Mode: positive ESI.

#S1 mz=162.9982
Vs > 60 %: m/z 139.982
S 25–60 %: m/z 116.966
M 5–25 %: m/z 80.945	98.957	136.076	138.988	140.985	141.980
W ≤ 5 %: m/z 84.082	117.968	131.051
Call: Reads as inorganic or metal-containing ion. (p = 0.80). Eluted at 119 s.

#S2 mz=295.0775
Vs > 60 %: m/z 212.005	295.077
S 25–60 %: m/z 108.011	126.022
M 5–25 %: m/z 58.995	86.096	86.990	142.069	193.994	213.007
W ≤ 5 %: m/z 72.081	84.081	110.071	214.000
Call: C10H19N2O4S2+; most likely C10H18N2O4S2 as [M+H]+. No structure assigned. Class: Carboxylic acids and derivatives. (p = 0.81). Eluted at 121 s.
Possible structures for C10H18N2O4S2 [M+H]+ (probability): CCC(C)C1=NC(C(=O)NCCS(=O)(=O)O)CS1, p=0.48; none of these, p=0.52
Peak formulas, by exact mass: 58.995 C2H3S+; 72.081 C4H10N+; 84.081 C5H10N+; 86.096 C5H12N+; 86.990 C3H3OS+; 108.011 C2H6NO2S+ (loss of C8H13NO2S); 126.022 C2H8NO3S+ (loss of C8H11NOS); 142.069 C7H12NS+ (loss of C3H7NO4S); 193.994 C5H8NO3S2+ (loss of C5H11NO); 212.005 C5H10NO4S2+ (loss of C5H9N); 214.000 C8H8NO2S2+ (loss of C2H11NO2); 295.077 C10H19N2O4S2+ precursor

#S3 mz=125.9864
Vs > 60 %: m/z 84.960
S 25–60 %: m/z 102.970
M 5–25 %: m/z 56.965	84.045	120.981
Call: Reads as calcium adduct ion (CaC3H4NO2+). (p = 0.65). Eluted at 116 s.

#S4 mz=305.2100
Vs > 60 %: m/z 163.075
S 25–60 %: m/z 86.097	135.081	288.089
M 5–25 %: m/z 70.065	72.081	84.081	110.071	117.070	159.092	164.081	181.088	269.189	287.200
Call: Mass differences fit H2O to 287.200, 2 H2O to 269.189. Small ions: 117.070 C9H9+, 86.097 C5H12N+, 84.081 C5H10N+, 72.081 C4H10N+, 70.065 C4H8N+. Often a marker: 86.097 (leucine or isoleucine immonium), 70.065 (proline immonium); isomers are possible. Eluted at 120 s.

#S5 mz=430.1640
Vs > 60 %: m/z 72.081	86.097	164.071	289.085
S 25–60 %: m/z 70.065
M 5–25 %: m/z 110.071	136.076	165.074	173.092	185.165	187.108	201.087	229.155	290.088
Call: Tentative formulas, best first: C18H28N3O7S+ (96% of fragment height). Small ions: 86.097 C5H12N+, 72.081 C4H10N+, 70.065 C4H8N+. Often a marker: 86.097 (leucine or isoleucine immonium), 70.065 (proline immonium); isomers are possible. Eluted at 120 s.

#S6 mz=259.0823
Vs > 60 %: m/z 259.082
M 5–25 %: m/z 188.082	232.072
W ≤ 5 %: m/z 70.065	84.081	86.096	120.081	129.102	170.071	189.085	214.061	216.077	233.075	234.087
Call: C12H11N4O3+; most likely C12H10N4O3 as [M+H]+. No structure assigned. Class: Pteridines and derivatives. (p = 0.85). Eluted at 121 s.
Possible structures for C12H10N4O3 [M+H]+ (probability): 11-hydroxylumichrome, Cc1cc2nc3[nH]c(=O)[nH]c(=O)c3nc2cc1CO, p=0.17; 8-methoxy-7-methyl-1H-benzo[g]pteridine-2,4-dione, COc1cc2nc3[nH]c(=O)[nH]c(=O)c3nc2cc1C, p=0.04; 8-(hydroxymethyl)-7-methyl-1H-benzo[g]pteridine-2,4-dione, Cc1cc2nc3c(=O)[nH]c(=O)nc-3[nH]c2cc1CO (in silico), p=0.03; none of these, p=0.76
Peak formulas, by exact mass: 170.071 C10H8N3+ (loss of C2H3NO3); 188.082 C10H10N3O+ (loss of C2HNO2); 214.061 C11H8N3O2+ (loss of CH3NO); 216.077 C11H10N3O2+ (loss of HNCO); 232.072 C11H10N3O3+ (loss of HCN); 259.082 C12H11N4O3+ precursor

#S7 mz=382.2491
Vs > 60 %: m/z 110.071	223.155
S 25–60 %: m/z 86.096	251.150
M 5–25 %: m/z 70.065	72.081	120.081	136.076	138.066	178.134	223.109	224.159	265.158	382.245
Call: Small ions: 120.081 C8H10N+, 86.096 C5H12N+, 72.081 C4H10N+, 70.065 C4H8N+. Often a marker: 86.096 (leucine or isoleucine immonium), 70.065 (proline immonium); isomers are possible. Eluted at 122 s.

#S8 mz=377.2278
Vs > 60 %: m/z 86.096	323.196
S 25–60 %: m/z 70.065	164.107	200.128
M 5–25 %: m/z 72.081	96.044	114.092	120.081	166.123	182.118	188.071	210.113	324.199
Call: C17H33N2O7+; most likely C17H32N2O7 as [M+H]+. No structure assigned. (p = 0.88). Eluted at 117 s.
Peak formulas, by exact mass: 70.065 C4H8N+; 72.081 C4H10N+; 86.096 C5H12N+; 96.044 C5H6NO+; 114.092 C6H12NO+; 120.081 C8H10N+; 164.107 C10H14NO+; 166.123 C10H16NO+; 182.118 C10H16NO2+ (loss of C7H17NO5); 188.071 C11H10NO2+ (loss of C6H23NO5); 200.128 C10H18NO3+ (loss of C7H15NO4); 323.196 C17H27N2O4+ (loss of 3 H2O)

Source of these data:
Organism: Mus musculus
Instrument: Q Exactive
Study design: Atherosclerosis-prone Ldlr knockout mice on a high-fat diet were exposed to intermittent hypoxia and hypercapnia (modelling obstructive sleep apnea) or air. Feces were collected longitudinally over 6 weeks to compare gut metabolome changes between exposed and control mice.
Sample: treatment: intermittent hypoxia and hypercapnia; material: feces; medium: high-fat diet; time: age 13 weeks; genotype: Ldlr knockout; method: RPLC positive mode Q Exactive; health: obstructive sleep apnea model
Data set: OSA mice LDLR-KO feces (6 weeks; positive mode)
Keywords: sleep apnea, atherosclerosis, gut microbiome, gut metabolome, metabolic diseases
